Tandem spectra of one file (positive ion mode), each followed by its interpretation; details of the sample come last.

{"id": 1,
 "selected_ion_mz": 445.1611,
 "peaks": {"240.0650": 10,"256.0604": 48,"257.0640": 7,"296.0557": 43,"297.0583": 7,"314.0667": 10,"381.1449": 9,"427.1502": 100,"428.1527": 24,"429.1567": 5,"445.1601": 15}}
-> Ranked ion formulas (unconfirmed): C22H25N2O8+ (83% of fragment height). The first would be C22H24N2O8 as [M+H]+. Under C22H25N2O8+: main product ions: 427.1502 C22H23N2O7+, 381.1449 C21H21N2O5+, 256.0604 C14H10NO4+, 240.0650 C14H10NO3+. Precursor loses H2O to 427.1502. It comes off at 3.6 min.

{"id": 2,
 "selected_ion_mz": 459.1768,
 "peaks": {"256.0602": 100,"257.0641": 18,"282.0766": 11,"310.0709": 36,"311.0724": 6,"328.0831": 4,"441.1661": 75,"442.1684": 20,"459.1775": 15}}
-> Precursor loses H2O to 441.1661. It comes off at 3.7 min.

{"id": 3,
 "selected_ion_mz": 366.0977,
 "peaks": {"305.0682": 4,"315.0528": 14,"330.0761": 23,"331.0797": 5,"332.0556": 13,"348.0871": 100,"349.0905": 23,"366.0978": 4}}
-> Tentative composition C20H16NO6+. It comes off at 3.7 min.

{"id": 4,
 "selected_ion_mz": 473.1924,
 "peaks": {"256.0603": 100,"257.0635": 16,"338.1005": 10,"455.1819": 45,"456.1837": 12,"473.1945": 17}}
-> Ranked ion formulas (unconfirmed): C19H34N2NaO8S+ (85% of fragment height). Precursor loses H2O to 455.1819. It comes off at 3.8 min.

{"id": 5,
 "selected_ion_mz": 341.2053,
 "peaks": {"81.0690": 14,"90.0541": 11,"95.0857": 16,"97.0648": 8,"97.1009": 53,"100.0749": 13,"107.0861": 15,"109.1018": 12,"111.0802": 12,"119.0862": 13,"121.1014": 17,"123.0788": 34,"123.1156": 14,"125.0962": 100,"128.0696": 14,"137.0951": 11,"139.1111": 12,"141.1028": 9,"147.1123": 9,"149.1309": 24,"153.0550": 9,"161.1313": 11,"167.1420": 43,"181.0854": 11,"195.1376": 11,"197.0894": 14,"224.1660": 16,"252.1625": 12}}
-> Low-mass fragments fit 161.1313 C12H17+, 147.1123 C6H15N2O2+, 139.1111 C9H15O+, 125.0962 C8H13O+, 121.1014 C9H13+, 111.0802 C7H11O+, 97.1009 C7H13+, 97.0648 C6H9O+, 95.0857 C7H11+, 90.0541 C3H8NO2+, 81.0690 C6H9+. It comes off at 3.9 min.

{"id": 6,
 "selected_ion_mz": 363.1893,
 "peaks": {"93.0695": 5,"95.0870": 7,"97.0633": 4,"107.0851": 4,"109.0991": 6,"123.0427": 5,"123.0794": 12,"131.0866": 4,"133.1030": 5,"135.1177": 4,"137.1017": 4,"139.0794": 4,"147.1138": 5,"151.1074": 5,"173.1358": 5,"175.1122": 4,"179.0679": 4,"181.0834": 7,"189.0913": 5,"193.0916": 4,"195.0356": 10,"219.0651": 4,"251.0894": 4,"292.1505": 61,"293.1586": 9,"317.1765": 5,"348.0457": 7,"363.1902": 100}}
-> Low-mass fragments fit 151.1074 C5H15N2O3+, 107.0851 C8H11+, 93.0695 C7H9+. It comes off at 3.9 min.

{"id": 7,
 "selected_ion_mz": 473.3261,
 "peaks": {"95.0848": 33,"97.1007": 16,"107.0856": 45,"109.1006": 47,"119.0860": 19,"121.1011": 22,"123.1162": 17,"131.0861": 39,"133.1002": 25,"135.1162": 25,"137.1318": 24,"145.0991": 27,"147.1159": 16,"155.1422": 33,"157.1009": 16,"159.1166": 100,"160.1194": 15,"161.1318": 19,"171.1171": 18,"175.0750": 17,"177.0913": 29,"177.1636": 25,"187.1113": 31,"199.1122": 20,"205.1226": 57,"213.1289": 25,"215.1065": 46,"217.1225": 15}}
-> Tentative composition C29H45O5+. (p = 0.83). It comes off at 3.9 min.
Peak assignments: 95.0848 C7H11+ | 97.1007 C7H13+ | 107.0856 C8H11+ | 109.1006 C8H13+ | 119.0860 C9H11+ | 121.1011 C9H13+ | 123.1162 C9H15+ | 133.1002 C10H13+ | 135.1162 C10H15+ | 137.1318 C10H17+ | 147.1159 C11H15+ | 155.1422 C10H19O+ | 157.1009 C12H13+ | 159.1166 C12H15+ | 161.1318 C12H17+ | 171.1171 C13H15+ | 175.0750 C11H11O2+ | 177.0913 C11H13O2+ | 177.1636 C13H21+ | 187.1113 C13H15O+ | 215.1065 C14H15O2+ | 217.1225 C14H17O2+

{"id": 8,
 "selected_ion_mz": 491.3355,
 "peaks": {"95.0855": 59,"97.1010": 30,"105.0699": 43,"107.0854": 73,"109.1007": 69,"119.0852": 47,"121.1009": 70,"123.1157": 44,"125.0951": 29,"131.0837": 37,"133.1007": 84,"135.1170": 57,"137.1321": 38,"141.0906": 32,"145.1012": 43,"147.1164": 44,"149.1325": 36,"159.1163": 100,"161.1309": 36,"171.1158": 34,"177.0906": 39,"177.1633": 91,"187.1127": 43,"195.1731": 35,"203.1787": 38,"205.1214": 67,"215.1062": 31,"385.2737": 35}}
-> Tentative composition C29H47O6+. (p = 0.82). It comes off at 3.9 min.
Peak assignments: 95.0855 C7H11+ | 97.1010 C7H13+ | 105.0699 C8H9+ | 107.0854 C8H11+ | 109.1007 C8H13+ | 119.0852 C9H11+ | 121.1009 C9H13+ | 123.1157 C9H15+ | 125.0951 C8H13O+ | 133.1007 C10H13+ | 135.1170 C10H15+ | 137.1321 C10H17+ | 141.0906 C8H13O2+ | 145.1012 C11H13+ | 147.1164 C11H15+ | 149.1325 C11H17+ | 159.1163 C12H15+ | 171.1158 C13H15+ | 177.0906 C11H13O2+ | 177.1633 C13H21+ | 195.1731 C13H23O+ | 203.1787 C15H23+ | 205.1214 C13H17O2+ | 215.1062 C14H15O2+ | 385.2737 C25H37O3+

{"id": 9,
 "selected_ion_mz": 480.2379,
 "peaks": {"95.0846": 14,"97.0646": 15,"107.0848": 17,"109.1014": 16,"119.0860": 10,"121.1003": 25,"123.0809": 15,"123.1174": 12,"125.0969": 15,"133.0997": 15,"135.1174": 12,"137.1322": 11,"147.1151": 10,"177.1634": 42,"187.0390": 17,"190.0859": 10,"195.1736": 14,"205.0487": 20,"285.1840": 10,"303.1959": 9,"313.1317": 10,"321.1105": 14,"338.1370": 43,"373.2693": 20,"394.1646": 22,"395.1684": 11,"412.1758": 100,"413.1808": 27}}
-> Tentative composition C28H34NO6+. (p = 0.61). It comes off at 3.9 min.
Peak assignments: 95.0846 C7H11+ | 97.0646 C6H9O+ | 107.0848 C8H11+ | 109.1014 C8H13+ | 119.0860 C9H11+ | 121.1003 C9H13+ | 123.1174 C9H15+ | 137.1322 C10H17+ | 177.1634 C13H21+ | 187.0390 C11H7O3+ | 190.0859 C11H12NO2+ | 195.1736 C13H23O+ | 205.0487 C11H9O4+ | 285.1840 C19H25O2+ | 321.1105 C20H17O4+ | 338.1370 C20H20NO4+ | 394.1646 C23H24NO5+ loss of C5H10O | 412.1758 C23H26NO6+ loss of C5H8

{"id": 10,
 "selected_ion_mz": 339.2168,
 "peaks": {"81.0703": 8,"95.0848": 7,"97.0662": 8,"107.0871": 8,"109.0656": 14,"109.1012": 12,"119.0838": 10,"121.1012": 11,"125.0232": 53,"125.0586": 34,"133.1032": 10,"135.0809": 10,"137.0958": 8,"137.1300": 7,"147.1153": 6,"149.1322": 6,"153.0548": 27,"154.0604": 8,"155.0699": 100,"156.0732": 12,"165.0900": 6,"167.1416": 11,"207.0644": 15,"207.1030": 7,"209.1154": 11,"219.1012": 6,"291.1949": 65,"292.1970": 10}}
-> Tentative composition C19H31O5+. (p = 0.83). It comes off at 4.0 min.
Chance of each structure for C19H30O5 [M+H]+: Shiromodiol diacetate, CC(=O)OC1CC(C)=CCCC2(C)OC2C(OC(C)=O)C1C(C)C (0.20) | none of these (0.80)
Peak assignments: 81.0703 C6H9+ | 95.0848 C7H11+ | 109.1012 C8H13+ | 121.1012 C9H13+ | 125.0232 C6H5O3+ | 125.0586 C7H9O2+ | 135.0809 C9H11O+ | 137.0958 C9H13O+ | 149.1322 C11H17+ | 153.0548 C8H9O3+ | 155.0699 C8H11O3+ | 165.0900 C10H13O2+ | 167.1416 C11H19O+ | 291.1949 C18H27O3+ loss of CH4O2

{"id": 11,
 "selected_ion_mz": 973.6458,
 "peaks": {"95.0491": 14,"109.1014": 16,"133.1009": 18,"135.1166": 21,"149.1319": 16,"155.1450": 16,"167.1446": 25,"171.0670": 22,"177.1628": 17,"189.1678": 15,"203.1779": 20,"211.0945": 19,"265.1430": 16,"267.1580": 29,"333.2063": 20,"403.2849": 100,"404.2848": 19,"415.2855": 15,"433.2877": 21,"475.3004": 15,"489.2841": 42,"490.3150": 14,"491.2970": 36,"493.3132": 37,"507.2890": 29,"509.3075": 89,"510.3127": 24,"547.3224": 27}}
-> Tentative composition C52H93O16+. (p = 0.59). It comes off at 4.0 min.
Peak assignments: 95.0491 C6H7O+ | 109.1014 C8H13+ | 133.1009 C10H13+ | 135.1166 C10H15+ | 149.1319 C11H17+ | 177.1628 C13H21+ | 203.1779 C15H23+ | 265.1430 C15H21O4+ | 267.1580 C15H23O4+ | 333.2063 C20H29O4+ | 433.2877 C33H37+ | 489.2841 C28H41O7+ | 491.2970 C28H43O7+ | 493.3132 C28H45O7+ | 507.2890 C35H39O3+ | 509.3075 C28H45O8+

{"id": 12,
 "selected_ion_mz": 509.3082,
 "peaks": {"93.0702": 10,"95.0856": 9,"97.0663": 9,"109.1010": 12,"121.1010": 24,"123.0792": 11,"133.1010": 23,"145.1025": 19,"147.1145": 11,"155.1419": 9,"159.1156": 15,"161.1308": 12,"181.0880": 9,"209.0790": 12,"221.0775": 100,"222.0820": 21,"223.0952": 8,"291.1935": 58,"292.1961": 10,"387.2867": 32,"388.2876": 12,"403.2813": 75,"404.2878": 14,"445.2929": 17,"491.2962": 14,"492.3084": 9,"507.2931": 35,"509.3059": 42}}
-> Tentative composition C26H46NaO8+. (p = 0.77). It comes off at 4.1 min.
Peak assignments: 93.0702 C7H9+ | 95.0856 C7H11+ | 109.1010 C8H13+ | 121.1010 C9H13+ | 133.1010 C10H13+ | 155.1419 C10H19O+ | 159.1156 C12H15+ | 221.0775 C10H14NaO4+ | 223.0952 C12H15O4+ | 291.1935 C18H27O3+ | 445.2929 C25H42NaO5+ loss of CH2O2 + H2O | 491.2962 C26H44NaO7+ loss of H2O | 509.3059 precursor

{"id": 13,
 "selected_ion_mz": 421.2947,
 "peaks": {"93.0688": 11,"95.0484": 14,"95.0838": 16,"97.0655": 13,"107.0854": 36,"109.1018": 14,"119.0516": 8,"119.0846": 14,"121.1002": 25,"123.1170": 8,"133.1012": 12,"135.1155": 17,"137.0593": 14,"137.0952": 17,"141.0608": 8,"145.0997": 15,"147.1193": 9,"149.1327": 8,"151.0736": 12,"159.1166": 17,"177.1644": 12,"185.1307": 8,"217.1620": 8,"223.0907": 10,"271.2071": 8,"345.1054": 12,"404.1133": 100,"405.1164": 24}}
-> Ion formula C25H41O5+; adduct and structure open. It comes off at 4.1 min.

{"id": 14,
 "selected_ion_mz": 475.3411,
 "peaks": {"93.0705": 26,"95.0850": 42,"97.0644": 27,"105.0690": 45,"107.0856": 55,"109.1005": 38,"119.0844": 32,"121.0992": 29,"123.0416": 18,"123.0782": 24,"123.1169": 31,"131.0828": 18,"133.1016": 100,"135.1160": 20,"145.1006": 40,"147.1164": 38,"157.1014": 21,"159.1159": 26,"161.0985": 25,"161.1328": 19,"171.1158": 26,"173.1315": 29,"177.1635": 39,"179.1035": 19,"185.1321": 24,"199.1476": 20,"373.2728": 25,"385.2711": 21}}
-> Tentative composition C29H47O5+. (p = 0.88). It comes off at 4.1 min.
Peak assignments: 93.0705 C7H9+ | 95.0850 C7H11+ | 97.0644 C6H9O+ | 105.0690 C8H9+ | 107.0856 C8H11+ | 109.1005 C8H13+ | 119.0844 C9H11+ | 123.1169 C9H15+ | 133.1016 C10H13+ | 135.1160 C10H15+ | 145.1006 C11H13+ | 147.1164 C11H15+ | 157.1014 C12H13+ | 159.1159 C12H15+ | 161.1328 C12H17+ | 171.1158 C13H15+ | 173.1315 C13H17+ | 177.1635 C13H21+ | 185.1321 C14H17+ | 199.1476 C15H19+ | 373.2728 C24H37O3+ | 385.2711 C25H37O3+ loss of C4H10O2

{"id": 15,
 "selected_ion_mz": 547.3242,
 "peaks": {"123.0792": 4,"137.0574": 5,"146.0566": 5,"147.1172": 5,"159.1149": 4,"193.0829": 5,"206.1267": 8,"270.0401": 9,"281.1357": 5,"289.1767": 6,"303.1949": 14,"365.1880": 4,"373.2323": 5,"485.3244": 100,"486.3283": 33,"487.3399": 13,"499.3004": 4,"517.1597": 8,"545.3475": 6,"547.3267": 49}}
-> Tentative composition C29H48NaO8+. It comes off at 4.1 min.

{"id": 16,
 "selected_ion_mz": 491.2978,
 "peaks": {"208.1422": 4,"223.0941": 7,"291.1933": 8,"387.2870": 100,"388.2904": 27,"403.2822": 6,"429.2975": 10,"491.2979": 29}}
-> Tentative composition C26H44NaO7+. (p = 0.79). It comes off at 4.2 min.
Peak assignments: 223.0941 C10H16NaO4+ | 429.2975 C25H42NaO4+ loss of CH2O3 | 491.2979 precursor

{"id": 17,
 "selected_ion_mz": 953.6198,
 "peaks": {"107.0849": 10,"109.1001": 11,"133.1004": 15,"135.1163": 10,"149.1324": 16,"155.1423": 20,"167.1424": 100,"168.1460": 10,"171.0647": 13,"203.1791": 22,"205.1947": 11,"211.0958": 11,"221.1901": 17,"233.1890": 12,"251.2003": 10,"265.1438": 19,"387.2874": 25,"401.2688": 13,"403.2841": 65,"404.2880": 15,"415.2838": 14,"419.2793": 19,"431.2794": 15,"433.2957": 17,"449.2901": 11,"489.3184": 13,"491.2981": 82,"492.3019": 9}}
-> Low-mass fragments fit 171.0647 C8H11O4+, 167.1424 C11H19O+, 155.1423 C10H19O+, 149.1324 C11H17+, 135.1163 C10H15+, 133.1004 C10H13+, 109.1001 C8H13+, 107.0849 C8H11+. It comes off at 4.2 min.

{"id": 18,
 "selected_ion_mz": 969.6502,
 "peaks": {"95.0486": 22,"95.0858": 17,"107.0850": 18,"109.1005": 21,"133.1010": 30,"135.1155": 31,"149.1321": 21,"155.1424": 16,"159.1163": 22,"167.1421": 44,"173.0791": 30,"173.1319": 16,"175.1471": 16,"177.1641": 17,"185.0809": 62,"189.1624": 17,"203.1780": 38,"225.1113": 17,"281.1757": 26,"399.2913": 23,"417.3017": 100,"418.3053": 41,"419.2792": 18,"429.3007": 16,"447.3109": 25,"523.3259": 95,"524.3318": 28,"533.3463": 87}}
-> Low-mass fragments fit 173.1319 C13H17+, 159.1163 C12H15+, 155.1424 C10H19O+, 149.1321 C11H17+, 133.1010 C10H13+, 109.1005 C8H13+, 107.0850 C8H11+, 95.0858 C7H11+, 95.0486 C6H7O+. It comes off at 4.2 min.

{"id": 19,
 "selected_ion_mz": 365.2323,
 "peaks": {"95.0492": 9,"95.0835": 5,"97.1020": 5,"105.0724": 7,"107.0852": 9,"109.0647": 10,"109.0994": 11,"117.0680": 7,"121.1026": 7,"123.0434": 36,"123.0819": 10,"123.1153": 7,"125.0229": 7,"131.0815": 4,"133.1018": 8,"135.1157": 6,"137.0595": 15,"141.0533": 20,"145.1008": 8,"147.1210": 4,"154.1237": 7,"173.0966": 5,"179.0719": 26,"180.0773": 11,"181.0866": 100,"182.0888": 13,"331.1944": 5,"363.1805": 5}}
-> Ion C21H33O5+, likely [M+H]+ of C21H32O5; structure open. It comes off at 4.2 min.

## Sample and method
Sample origin: Acrophialophora levis
Mass spectrometer: impact HD
Preparation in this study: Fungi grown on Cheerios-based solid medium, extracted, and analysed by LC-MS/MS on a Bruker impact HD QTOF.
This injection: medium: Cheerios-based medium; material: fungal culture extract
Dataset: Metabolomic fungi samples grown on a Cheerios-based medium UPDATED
